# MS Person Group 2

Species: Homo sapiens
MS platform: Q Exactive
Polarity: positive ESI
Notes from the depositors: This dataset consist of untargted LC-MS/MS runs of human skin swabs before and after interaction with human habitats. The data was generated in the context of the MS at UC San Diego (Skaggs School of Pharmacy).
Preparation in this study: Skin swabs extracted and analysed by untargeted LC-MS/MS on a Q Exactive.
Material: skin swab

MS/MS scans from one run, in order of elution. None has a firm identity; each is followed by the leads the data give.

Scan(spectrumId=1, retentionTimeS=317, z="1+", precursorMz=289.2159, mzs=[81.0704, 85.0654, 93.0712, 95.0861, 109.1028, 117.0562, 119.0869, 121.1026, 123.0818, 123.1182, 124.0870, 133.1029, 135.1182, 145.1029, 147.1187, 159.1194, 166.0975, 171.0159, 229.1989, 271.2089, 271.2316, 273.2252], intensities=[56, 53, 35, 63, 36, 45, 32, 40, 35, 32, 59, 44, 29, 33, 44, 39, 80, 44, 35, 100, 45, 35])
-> Low-mass fragments fit 95.0861 C7H11+, 85.0654 C5H9O+, 81.0704 C6H9+.

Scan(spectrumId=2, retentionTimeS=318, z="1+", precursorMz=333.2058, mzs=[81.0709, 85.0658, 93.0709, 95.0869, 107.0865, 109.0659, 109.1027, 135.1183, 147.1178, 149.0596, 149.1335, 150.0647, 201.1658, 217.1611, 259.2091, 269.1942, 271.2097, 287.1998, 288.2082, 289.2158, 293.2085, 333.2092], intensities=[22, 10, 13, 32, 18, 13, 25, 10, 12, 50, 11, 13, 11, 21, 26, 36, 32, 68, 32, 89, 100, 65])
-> Precursor loses CO2 to 289.2158. Low-mass fragments fit 149.1335 C11H17+, 147.1178 C11H15+, 109.0659 C7H9O+, 107.0865 C8H11+.

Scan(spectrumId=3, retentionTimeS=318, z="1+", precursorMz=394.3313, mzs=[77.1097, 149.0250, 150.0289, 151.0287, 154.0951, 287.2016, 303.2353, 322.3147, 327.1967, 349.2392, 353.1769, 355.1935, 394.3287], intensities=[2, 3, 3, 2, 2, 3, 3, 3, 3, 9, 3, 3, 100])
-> Tentative composition C22H45NNaO3+. This ion alone may not settle the call.
